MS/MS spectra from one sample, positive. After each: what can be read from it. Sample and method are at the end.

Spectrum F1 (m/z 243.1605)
83.0653(85)
95.0428(87)
97.1021(124) C7H13+
99.0430(131) C5H7O2+
107.0861(189) C8H11+
109.0628(99)
125.0979(465) C8H13O+
126.0997(152)
137.0979(152) C9H13O+
143.1071(999) C8H15O2+
144.1128(120)
177.0955(85)
189.0885(170)
207.1005(219)
225.1148(115)
225.1505(120) C13H21O3+ (H2O lost)
226.1145(108)
243.1576(723) precursor
Annotation: C13H23O4+; most likely C13H22O4 as [M+H]+. No structure assigned. This scan alone may not settle the call. Eluted at 172 s.

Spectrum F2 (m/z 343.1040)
97.0282(33)
145.0504(68) C6H9O4+
163.0742(36)
165.1268(33)
181.0492(999) C9H9O4+
182.0514(92)
199.0598(88) C9H11O5+
213.1513(30)
237.0889(70)
265.0653(30)
280.1021(38)
297.1123(92)
298.1177(38)
325.0925(143) C15H17O8+ (H2O lost)
325.2095(34)
326.0962(49)
327.1466(35)
343.1010(163) precursor
Annotation: Tentative composition C15H19O9+. Eluted at 174 s.

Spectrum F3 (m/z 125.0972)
81.0703(254) C6H9+ (C2H4O lost)
83.0510(245) C5H7O+ (C3H6 lost)
97.1025(324) C7H13+ (CO lost)
107.0861(245) C8H11+ (H2O lost)
109.1027(315)
125.0962(999) precursor
Annotation: C8H13O+; most likely C8H12O as [M+H]+. No structure assigned. Eluted at 164 s.
Candidates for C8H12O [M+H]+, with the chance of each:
0.09 2-methylidenecyclohexane-1-carbaldehyde, C=C1CCCCC1C=O
0.08 2,4-Octadienal, CCCC=CC=CC=O
0.06 5-methylcyclohex-2-ene-1-carbaldehyde, CC1CC=CC(C=O)C1
0.77 not listed

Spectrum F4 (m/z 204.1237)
86.0942(29)
132.0998(97)
138.0907(39)
143.1205(45)
158.0722(28)
158.1182(999) C8H16NO2+ (CH2O2 lost)
158.1944(42)
159.1200(233)
160.1269(41)
167.1062(33)
169.0865(29)
170.0902(39)
179.1035(33)
181.0341(47)
185.1460(45)
186.1114(146) C9H16NO3+ (H2O lost)
197.1266(39)
204.1216(464) precursor
Annotation: Ion formula C9H18NO4+; adduct and structure open. Class: Carboxylic acids and derivatives. This scan alone may not settle the call. Eluted at 157 s.

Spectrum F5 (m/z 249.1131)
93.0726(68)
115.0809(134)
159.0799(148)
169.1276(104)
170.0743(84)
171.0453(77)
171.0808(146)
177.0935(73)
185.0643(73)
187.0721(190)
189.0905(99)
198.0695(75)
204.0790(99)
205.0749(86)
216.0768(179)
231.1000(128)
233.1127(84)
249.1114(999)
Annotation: Tentative composition C14H17O4+. Eluted at 174 s.

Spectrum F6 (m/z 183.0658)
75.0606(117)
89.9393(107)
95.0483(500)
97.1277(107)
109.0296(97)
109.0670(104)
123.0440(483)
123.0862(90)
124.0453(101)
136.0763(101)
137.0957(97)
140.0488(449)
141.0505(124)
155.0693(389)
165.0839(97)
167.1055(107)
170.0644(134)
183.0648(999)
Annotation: C9H11O4+; most likely C9H10O4 as [M+H]+. No structure assigned. Eluted at 159 s.

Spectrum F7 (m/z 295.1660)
85.0625(32)
97.0646(32) C6H9O+
108.0851(32)
121.0387(62) C6H5N2O+
124.0443(32)
139.0495(239) C6H7N2O2+
139.1101(31) C9H15O+
149.0942(32)
161.0603(31) C10H9O2+
170.0716(36)
181.0507(46) C9H9O4+
187.1835(39)
209.1194(31)
221.1525(37) C14H21O2+ (CH2N2O2 lost)
222.1427(31)
237.2007(32)
277.0655(32)
295.1647(999) precursor
Annotation: C15H23N2O4+; most likely C15H22N2O4 as [M+H]+. No structure assigned. This scan alone may not settle the call. Eluted at 174 s.

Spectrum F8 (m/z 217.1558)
87.0558(166) C3H7N2O+
93.0711(125) C7H9+
95.0853(290) C7H11+
113.0960(248) C7H13O+
115.0768(127) C6H11O2+
121.0995(125) C9H13+ (CH8N2O3 lost)
139.1115(806) C9H15O+ (CH6N2O2 lost)
140.1166(78)
141.1141(68)
156.1385(174) C9H18NO+ (CH3NO2 lost)
157.1226(999) C9H17O2+ (CH4N2O lost)
158.1305(93)
182.1288(72)
183.1057(121)
189.0916(100)
199.1406(95)
204.0562(66)
217.1540(808) precursor
Annotation: Tentative composition C10H21N2O3+. Eluted at 168 s.

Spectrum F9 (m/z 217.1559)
81.0717(149) C6H9+
87.0579(162)
93.0689(145) C7H9+
95.0855(692) C7H11+
113.0957(316) C7H13O+
121.0979(273) C4H13N2O2+ (C6H8O lost)
139.1123(999) C9H15O+ (CH6N2O2 lost)
157.1235(926) C9H17O2+ (CH4N2O lost)
159.0838(149)
169.0657(141)
173.0827(141)
174.1510(312) C9H20NO2+ (HNCO lost)
175.0758(179)
187.0749(154)
188.0841(141)
189.0889(542)
201.0915(205)
217.1528(594) precursor
Annotation: Tentative composition C10H21N2O3+. Eluted at 167 s.

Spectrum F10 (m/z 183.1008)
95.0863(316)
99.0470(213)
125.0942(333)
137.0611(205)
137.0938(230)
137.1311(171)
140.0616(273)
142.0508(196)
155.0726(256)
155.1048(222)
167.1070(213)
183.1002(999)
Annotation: Tentative composition C10H15O3+. This scan alone may not settle the call. Eluted at 165 s.

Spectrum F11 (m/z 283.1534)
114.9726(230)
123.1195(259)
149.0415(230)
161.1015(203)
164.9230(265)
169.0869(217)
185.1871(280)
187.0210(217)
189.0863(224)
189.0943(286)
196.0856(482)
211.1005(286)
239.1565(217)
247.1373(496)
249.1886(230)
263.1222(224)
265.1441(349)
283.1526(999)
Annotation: Tentative composition C15H23O5+. Some main peaks are unassigned, so the spectrum may be mixed. Eluted at 160 s.

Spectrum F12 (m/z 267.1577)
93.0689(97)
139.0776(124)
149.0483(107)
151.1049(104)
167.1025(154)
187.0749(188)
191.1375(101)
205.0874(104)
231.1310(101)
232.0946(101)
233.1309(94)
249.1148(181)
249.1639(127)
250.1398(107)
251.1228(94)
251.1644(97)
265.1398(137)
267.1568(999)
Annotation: Tentative composition C15H23O4+. This scan alone may not settle the call. Eluted at 167 s.

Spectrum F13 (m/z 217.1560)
81.0701(223) C6H9+
87.0554(269) C3H7N2O+
95.0862(641) C7H11+
97.0649(131) C6H9O+
113.0602(150) C6H9O2+
113.0991(469)
129.0923(135) C7H13O2+ (C3H8N2O lost)
139.0833(119)
139.1127(868) C9H15O+ (CH6N2O2 lost)
139.1577(111)
140.1142(204)
141.1192(108)
157.1232(776) C9H17O2+ (CH4N2O lost)
168.1025(111) C9H14NO2+ (CH7NO lost)
174.1465(111)
187.0752(123)
199.0693(158)
217.1550(999) precursor
Annotation: Tentative composition C10H21N2O3+. This scan alone may not settle the call. Eluted at 171 s.

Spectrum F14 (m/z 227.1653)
99.0435(213) C5H7O2+
109.1043(124)
127.0772(185) C7H11O2+
135.0790(137)
139.0832(117)
141.0905(127) C8H13O2+ (C5H10O lost)
151.1101(450) C10H15O+ (C3H8O2 lost)
153.0952(137)
167.1164(158)
167.1460(155)
173.1333(182) C13H17+ (3 H2O lost)
184.9726(110)
191.1428(378) C13H19O+ (2 H2O lost)
209.1550(999) C13H21O2+ (H2O lost)
209.9961(113)
210.1555(172)
211.1317(124) C12H19O3+ (CH4 lost)
227.1647(326) precursor
Annotation: Tentative composition C13H23O3+. Eluted at 167 s.

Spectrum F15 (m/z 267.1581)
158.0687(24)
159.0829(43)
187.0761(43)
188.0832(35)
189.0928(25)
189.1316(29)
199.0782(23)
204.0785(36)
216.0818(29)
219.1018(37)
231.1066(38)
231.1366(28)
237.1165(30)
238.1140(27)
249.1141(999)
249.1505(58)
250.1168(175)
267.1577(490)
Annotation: Tentative composition C15H23O4+. This scan alone may not settle the call. Some main peaks are unassigned, so the spectrum may be mixed. Eluted at 162 s.

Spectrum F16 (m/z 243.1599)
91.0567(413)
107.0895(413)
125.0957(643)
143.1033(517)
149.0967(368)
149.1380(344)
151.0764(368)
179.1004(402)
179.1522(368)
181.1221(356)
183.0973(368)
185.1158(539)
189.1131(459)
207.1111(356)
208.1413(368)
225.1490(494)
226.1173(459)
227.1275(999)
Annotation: Tentative composition C13H23O4+. This scan alone may not settle the call. Some main peaks are unassigned, so the spectrum may be mixed. Eluted at 174 s.

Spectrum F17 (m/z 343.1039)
111.0539(76)
130.0920(78)
140.0495(94)
161.0937(107)
163.0765(109) C10H11O2+
173.0901(153)
181.0498(999) C9H9O4+
182.0520(160)
199.0568(151)
200.0642(84)
203.0905(71) C9H15O5+
236.1201(73)
262.9960(73)
284.2005(82)
289.1894(94)
323.1869(103)
325.0931(105) C15H17O8+ (H2O lost)
341.1909(124)
Annotation: Tentative composition C15H19O9+. This scan alone may not settle the call. Eluted at 166 s.

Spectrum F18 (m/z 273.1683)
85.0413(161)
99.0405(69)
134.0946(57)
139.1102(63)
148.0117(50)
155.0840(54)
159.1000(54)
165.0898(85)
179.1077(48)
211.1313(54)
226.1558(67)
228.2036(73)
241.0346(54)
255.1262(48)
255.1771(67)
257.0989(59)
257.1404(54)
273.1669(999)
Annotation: Small ions: 85.0413 C3H5N2O+. Eluted at 174 s.

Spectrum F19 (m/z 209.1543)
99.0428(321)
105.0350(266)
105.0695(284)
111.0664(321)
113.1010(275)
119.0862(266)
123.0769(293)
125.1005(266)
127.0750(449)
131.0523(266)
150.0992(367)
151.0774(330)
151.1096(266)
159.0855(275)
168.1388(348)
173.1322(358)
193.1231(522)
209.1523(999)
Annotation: Tentative composition C13H21O2+. Some main peaks are unassigned, so the spectrum may be mixed. Eluted at 159 s.

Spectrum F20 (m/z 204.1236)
86.0853(115)
109.1045(99)
132.1059(96)
143.1056(90) C8H15O2+ (CH3NO2 lost)
145.0999(86)
157.9321(83)
158.0824(70) C7H12NO3+ (C2H6O lost)
158.1174(999) C8H16NO2+ (CH2O2 lost)
158.1537(74)
159.1210(202)
167.0729(109)
169.0841(93) C9H13O3+ (H2O + NH3 lost)
175.0424(90)
175.1083(112)
177.0903(102)
186.1112(371) C9H16NO3+ (H2O lost)
187.1357(99)
204.1235(897) precursor
Annotation: Tentative composition C9H18NO4+. Eluted at 158 s.

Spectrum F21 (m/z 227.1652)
85.0663(76) C5H9O+
93.0655(82)
100.0444(73)
123.0772(130)
125.0987(82)
127.0754(80) C7H11O2+
127.1122(237) C8H15O+
135.0773(78)
151.1136(115) C10H15O+ (C3H8O2 lost)
173.1360(88)
175.1193(86)
177.0670(78)
191.1414(107) C13H19O+ (2 H2O lost)
208.9133(107)
209.1546(999) C13H21O2+ (H2O lost)
210.1565(151)
211.0993(118)
227.1635(262) precursor
Annotation: Tentative composition C13H23O3+. Eluted at 162 s.

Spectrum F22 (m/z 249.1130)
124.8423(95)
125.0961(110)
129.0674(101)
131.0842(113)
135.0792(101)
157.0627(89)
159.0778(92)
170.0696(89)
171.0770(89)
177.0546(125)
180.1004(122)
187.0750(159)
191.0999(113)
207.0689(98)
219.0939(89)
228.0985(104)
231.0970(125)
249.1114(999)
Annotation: Tentative composition C14H17O4+. This scan alone may not settle the call. Eluted at 165 s.

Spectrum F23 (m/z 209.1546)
93.0636(134)
94.0749(130)
99.0452(166) C5H7O2+
109.0652(152) C7H9O+
110.0978(143)
113.0611(121) C6H9O2+ (C7H12 lost)
123.0490(121)
127.0804(143)
127.1067(125)
134.1069(121)
135.0819(282) C9H11O+ (C4H10O lost)
149.1316(157) C11H17+ (C2H4O2 lost)
151.1062(121)
153.0186(166)
153.0925(125) C9H13O2+ (C4H8 lost)
173.1317(237) C13H17+ (2 H2O lost)
191.1437(381) C13H19O+ (H2O lost)
209.1538(999) precursor
Annotation: Tentative composition C13H21O2+. Eluted at 163 s.
Candidates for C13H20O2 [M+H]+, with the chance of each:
0.30 CC(=O)C=CC12OC1(C)CCCC2(C)C
0.07 CC1CC=C2C(C)(C)CC(=O)CC2(C)O1
0.03 C=C1CCC(C)C(C)(C)C1C=CC(=O)O
0.60 not listed

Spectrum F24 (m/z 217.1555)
87.0561(84) C3H7N2O+
95.0851(440) C7H11+
101.0605(87) C5H9O2+
107.0849(98) C8H11+
113.0972(382) C7H13O+
121.0991(81) C4H13N2O2+ (C6H8O lost)
139.0307(79)
139.1122(912) C9H15O+ (CH6N2O2 lost)
140.1153(233)
155.1067(101) C9H15O2+ (CH6N2O lost)
156.1079(79)
157.1233(999) C9H17O2+ (CH4N2O lost)
158.1257(368)
159.1319(146)
173.1177(216) C9H17O3+ (CH4N2 lost)
189.0906(79)
199.0916(87)
217.1540(671) precursor
Annotation: Tentative composition C10H21N2O3+. Eluted at 172 s.

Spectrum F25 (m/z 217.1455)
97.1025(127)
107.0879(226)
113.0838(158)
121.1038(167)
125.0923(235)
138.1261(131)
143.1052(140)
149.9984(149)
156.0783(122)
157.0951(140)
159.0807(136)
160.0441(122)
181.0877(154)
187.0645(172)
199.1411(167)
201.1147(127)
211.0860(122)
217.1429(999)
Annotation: Tentative composition C11H21O4+. This ion alone may not settle the call. Some main peaks are unassigned, so the spectrum may be mixed. Eluted at 162 s.

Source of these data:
Species: Homo sapiens
MS platform: maXis
Sample: time: Week 11; clinical group: healthy; method: reverse phase C18, positive ESI, Maxis Impact II; material: skin swab, lower back
Data set: Lululemon clothes study
